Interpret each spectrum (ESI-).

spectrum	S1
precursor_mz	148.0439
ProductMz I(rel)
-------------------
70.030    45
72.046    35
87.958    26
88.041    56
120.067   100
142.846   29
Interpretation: The ion is C5H10NO2S-. Some main peaks are unassigned, so the spectrum may be mixed. Eluted at 7.2 min. CE 40.

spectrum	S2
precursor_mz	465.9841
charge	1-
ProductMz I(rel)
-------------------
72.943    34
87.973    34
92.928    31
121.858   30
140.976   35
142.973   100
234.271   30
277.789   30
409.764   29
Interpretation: Reads as inorganic or metal-containing ion. Confidence 0.65. Eluted at 6.9 min. CE 40.

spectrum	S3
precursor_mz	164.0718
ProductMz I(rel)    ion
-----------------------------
52.952    4
72.009    31        C2H2NO2- (loss of C7H8)
80.965    5
86.063    4
108.057   4
111.956   5
120.046   5
121.029   100       C7H5O2- (loss of C2H5N)
128.035   24
147.045   99        C9H7O2- (loss of NH3)
164.072   42        precursor
Interpretation: Likely Phenylalanine, NC(Cc1ccccc1)C(=O)O or a close isomer (C9H11NO2, [M-H]-). Confidence 0.87. Eluted at 7.5 min. CE 40.
Structure candidates for C9H11NO2 [M-H]-, most likely first: Phenylalanine, NC(Cc1ccccc1)C(=O)O: 47%; none of these: 53%

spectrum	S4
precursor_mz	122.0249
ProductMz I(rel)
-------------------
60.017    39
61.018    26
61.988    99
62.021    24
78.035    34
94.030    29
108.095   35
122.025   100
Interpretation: Mass differences fit CO to 94.030, CO2 to 78.035. Small ions: 94.030 C5H4NO-, 78.035 C5H4N-. Eluted at 7.3 min. CE 40.

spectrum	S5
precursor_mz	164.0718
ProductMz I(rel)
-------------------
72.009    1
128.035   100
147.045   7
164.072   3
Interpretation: The ion is C9H10NO2-. Some main peaks are unassigned, so the spectrum may be mixed. The spectrum may be mixed. Eluted at 6.9 min. CE 40.

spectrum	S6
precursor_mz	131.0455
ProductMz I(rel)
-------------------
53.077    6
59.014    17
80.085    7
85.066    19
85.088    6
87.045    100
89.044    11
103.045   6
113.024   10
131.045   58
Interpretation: Small ions: 87.045 C4H7O2-, 59.014 C2H3O2-. The spectrum may be mixed. Eluted at 6.9 min. CE 40.

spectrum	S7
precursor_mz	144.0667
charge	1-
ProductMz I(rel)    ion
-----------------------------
59.014    41        C2H3O2- (loss of C4H7NO)
74.025    31        C2H4NO2- (loss of C4H6O)
83.051    63        C5H7O- (loss of CH3NO2)
87.009    18        C3H3O3- (loss of C3H7N)
89.114    13
99.081    21
101.061   53        C5H9O2- (loss of HNCO)
101.072   100
101.078   13
Interpretation: C6H10NO3-; most likely C6H11NO3 as [M-H]-. No structure assigned. Confidence 0.90. Eluted at 7.4 min. CE 40.

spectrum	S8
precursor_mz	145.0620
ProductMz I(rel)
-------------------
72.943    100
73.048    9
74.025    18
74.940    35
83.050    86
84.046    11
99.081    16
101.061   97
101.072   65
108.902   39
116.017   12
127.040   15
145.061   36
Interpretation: The ion is C5H9N2O3-. A better scan would help confirm this. The spectrum may be mixed. Eluted at 6.8 min. CE 40.

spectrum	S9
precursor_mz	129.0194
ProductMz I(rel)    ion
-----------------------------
51.951    29
57.034    100       C3H5O- (loss of C2O3)
59.014    42        C2H3O2- (loss of C3H2O2)
67.019    62        C4H3O- (loss of CH2O3)
70.946    59
83.051    34
85.030    61        C4H5O2- (loss of CO2)
85.066    27
92.928    26
111.045   42
123.057   29
Interpretation: C5H5O4-; most likely C5H6O4 as [M-H]-. No structure assigned. Confidence 0.82. The spectrum may be mixed. Eluted at 6.6 min. CE 40.
Structure candidates for C5H6O4 [M-H]-, most likely first: 2,5-dioxopentanoic acid, O=CCCC(=O)C(=O)O: 27%; Acetylpyruvic acid, CC(=O)CC(=O)C(=O)O: 14%; 2-hydroxy-4-oxopent-2-enoic acid, CC(=O)C=C(O)C(=O)O: 12%; O=C1CCC(C(=O)O)O1: 5%; none of these: 42%

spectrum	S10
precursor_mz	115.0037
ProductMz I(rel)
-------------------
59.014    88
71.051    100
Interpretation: Best ion formula, uncertain: C4H3O4-. The spectrum may be mixed. Eluted at 6.8 min. CE 40.

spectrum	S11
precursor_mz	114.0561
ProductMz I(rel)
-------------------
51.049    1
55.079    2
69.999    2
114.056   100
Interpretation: The ion is C5H8NO2-. Eluted at 7.0 min. CE 40.

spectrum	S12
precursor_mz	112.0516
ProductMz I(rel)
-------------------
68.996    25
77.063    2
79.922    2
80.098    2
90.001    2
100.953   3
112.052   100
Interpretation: Best ion formula, uncertain: C4H6N3O-. Eluted at 6.9 min. CE 40.

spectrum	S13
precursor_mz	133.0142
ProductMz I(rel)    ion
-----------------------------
59.014    18        C2H3O2- (loss of C2H2O3)
62.092    8
71.014    31        C3H3O2- (loss of CH2O3)
78.959    15
96.969    100
115.004   78        C4H3O4- (loss of H2O)
133.014   27        precursor
Interpretation: The ion is C4H5O5-. Confidence 1.00. The spectrum may be mixed. Eluted at 6.9 min. CE 40.

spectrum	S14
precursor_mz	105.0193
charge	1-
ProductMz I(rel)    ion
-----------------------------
59.013    89        C2H3O2- (loss of CH2O2)
87.897    55
105.019   100       precursor
Interpretation: The ion is C3H5O4-. A better scan would help confirm this. Confidence 0.98. Eluted at 6.6 min. CE 40.

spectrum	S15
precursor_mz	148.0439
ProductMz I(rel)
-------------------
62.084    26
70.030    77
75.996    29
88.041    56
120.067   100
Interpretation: The ion is C5H10NO2S-. Eluted at 7.7 min. CE 40.

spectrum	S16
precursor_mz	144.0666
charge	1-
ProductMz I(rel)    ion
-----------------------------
54.919    13
59.014    64        C2H3O2- (loss of C4H7NO)
74.025    29        C2H4NO2- (loss of C4H6O)
83.051    58        C5H7O- (loss of CH3NO2)
94.000    15
99.081    40
101.061   70        C5H9O2- (loss of HNCO)
101.072   100
Interpretation: C6H10NO3-; most likely C6H11NO3 as [M-H]-. No structure assigned. Confidence 0.91. Eluted at 7.7 min. CE 40.

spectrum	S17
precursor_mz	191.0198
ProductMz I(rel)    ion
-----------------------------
59.014    100       C2H3O2- (loss of C4H4O5)
75.080    16
87.009    39        C3H3O3- (loss of C3H4O4)
92.928    19
112.120   16
112.987   19        C4HO4- (loss of C2H6O3)
Interpretation: The ion is C6H7O7-. A better scan would help confirm this. Confidence 0.97. Eluted at 6.8 min. CE 40.

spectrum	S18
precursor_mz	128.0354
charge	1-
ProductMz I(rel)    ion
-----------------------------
58.030    11        C2H4NO- (loss of C3H2O2)
86.062    14
88.041    100
112.040   8
128.035   14        precursor
Interpretation: Best ion formula, uncertain: C5H6NO3-. Confidence 0.51. Eluted at 7.3 min. CE 40.

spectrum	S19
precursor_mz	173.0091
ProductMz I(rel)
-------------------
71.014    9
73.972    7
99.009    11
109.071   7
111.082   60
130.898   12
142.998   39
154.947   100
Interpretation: The ion is C6H5O6-. Some main peaks are unassigned, so the spectrum may be mixed. The spectrum may be mixed. Eluted at 6.8 min. CE 40.

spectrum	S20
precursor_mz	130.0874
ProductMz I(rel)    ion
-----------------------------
71.908    1
88.040    8         C3H6NO2- (loss of C3H6)
130.087   100       precursor
Interpretation: The ion is C6H12NO2-. A better scan would help confirm this. Confidence 0.95. Eluted at 6.7 min. CE 40.

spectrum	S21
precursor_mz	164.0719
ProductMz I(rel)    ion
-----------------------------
54.054    4
72.009    27        C2H2NO2- (loss of C7H8)
80.965    6
103.055   5         C8H7- (loss of CH3NO2)
121.029   13        C7H5O2- (loss of C2H5N)
128.036   12
147.045   100       C9H7O2- (loss of NH3)
164.072   48        precursor
Interpretation: Tentatively Phenylalanine, NC(Cc1ccccc1)C(=O)O (C9H11NO2, [M-H]-). Class: Carboxylic acids and derivatives. Confidence 0.65. Eluted at 7.7 min. CE 40.
Structure candidates for C9H11NO2 [M-H]-, most likely first: Phenylalanine, NC(Cc1ccccc1)C(=O)O: 65%; none of these: 35%

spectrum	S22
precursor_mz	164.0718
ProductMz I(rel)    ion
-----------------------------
72.009    29        C2H2NO2- (loss of C7H8)
99.107    10
110.899   11
121.030   24        C7H5O2- (loss of C2H5N)
128.035   19
147.045   100       C9H7O2- (loss of NH3)
164.072   55        precursor
Interpretation: Likely Phenylalanine, NC(Cc1ccccc1)C(=O)O or a close isomer (C9H11NO2, [M-H]-). Confidence 0.85. Eluted at 6.7 min. CE 40.
Structure candidates for C9H11NO2 [M-H]-, most likely first: Phenylalanine, NC(Cc1ccccc1)C(=O)O: 45%; none of these: 55%

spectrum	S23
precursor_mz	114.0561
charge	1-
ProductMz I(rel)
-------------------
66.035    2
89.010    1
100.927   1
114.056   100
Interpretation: C5H8NO2-; most likely C5H9NO2 as [M-H]-. No structure assigned. Eluted at 7.8 min. CE 40.

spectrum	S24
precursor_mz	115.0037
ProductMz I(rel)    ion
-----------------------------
59.014    46        C2H3O2- (loss of C2O2)
63.090    19
71.014    100       C3H3O2- (loss of CO2)
71.050    80
Interpretation: [M-H]- of C4H4O4; a weak lead is Fumaric acid, O=C(O)C=CC(=O)O or something close to it. Confidence 0.66. The spectrum may be mixed. Eluted at 7.5 min. CE 40.
Structure candidates for C4H4O4 [M-H]-, most likely first: Fumaric acid, O=C(O)C=CC(=O)O: 33%; none of these: 67%

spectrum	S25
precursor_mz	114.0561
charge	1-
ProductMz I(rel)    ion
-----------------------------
59.014    30        C2H3O2- (loss of C3H5N)
72.046    37        C3H6NO- (loss of C2H2O)
73.030    30        C3H5O2- (loss of C2H3N)
74.025    100       C2H4NO2- (loss of C3H4)
77.072    11
88.041    19        C3H6NO2- (loss of C2H2)
89.015    36
98.025    33        C4H4NO2- (loss of CH4)
Interpretation: C5H8NO2-; most likely C5H9NO2 as [M-H]-. No structure assigned. Confidence 0.90. Eluted at 7.7 min. CE 40.
Structure candidates for C5H9NO2 [M-H]-, most likely first: N-Methyldiacetamide, CC(=O)N(C)C(C)=O: 6%; 2-(prop-1-en-2-ylamino)acetic acid, C=C(C)NCC(=O)O: 6%; N-hydroxy-N-prop-1-en-2-ylacetamide, C=C(C)N(O)C(C)=O: 3%; N-(2-oxopropyl)acetamide, CC(=O)CNC(C)=O: 3%; none of these: 82%

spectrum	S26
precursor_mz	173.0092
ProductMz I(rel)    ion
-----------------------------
57.990    9
59.014    13        C2H3O2- (loss of C4H2O4)
71.014    54        C3H3O2- (loss of C3H2O4)
99.008    23        C4H3O3- (loss of C2H2O3)
111.082   100
112.988   58        C4HO4- (loss of C2H4O2)
124.987   15
129.013   10
130.897   13
142.998   94        C5H3O5- (loss of CH2O)
154.948   88
Interpretation: The ion is C6H5O6-. Class: Lactones. Confidence 1.00. The spectrum may be mixed. Eluted at 7.2 min. CE 40.

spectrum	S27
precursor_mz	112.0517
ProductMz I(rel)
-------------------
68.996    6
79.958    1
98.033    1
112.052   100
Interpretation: Best ion formula, uncertain: C4H6N3O-. Eluted at 7.7 min. CE 40.

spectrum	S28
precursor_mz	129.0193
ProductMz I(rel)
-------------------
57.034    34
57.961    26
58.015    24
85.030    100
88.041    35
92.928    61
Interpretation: C5H5O4-; most likely C5H6O4 as [M-H]-. No structure assigned. The spectrum may be mixed. Eluted at 6.8 min. CE 40.

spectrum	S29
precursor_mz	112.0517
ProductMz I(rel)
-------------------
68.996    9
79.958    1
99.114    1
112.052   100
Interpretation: Best ion formula, uncertain: C4H6N3O-. Eluted at 7.1 min. CE 40.

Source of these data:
Organism: Homo sapiens
Instrument: Thermo Q Exactive Plus Orbitrap
Preparation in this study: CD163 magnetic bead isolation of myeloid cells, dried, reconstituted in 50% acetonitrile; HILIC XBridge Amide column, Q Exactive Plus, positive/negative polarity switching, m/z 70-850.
Clinical group: glioblastoma
Material: peripheral blood myeloid cells
Sample: treatment: PBMC; chromatography: HILIC; Water''s Xbridge amide (100 x 3mm, 3.5 um)
Title: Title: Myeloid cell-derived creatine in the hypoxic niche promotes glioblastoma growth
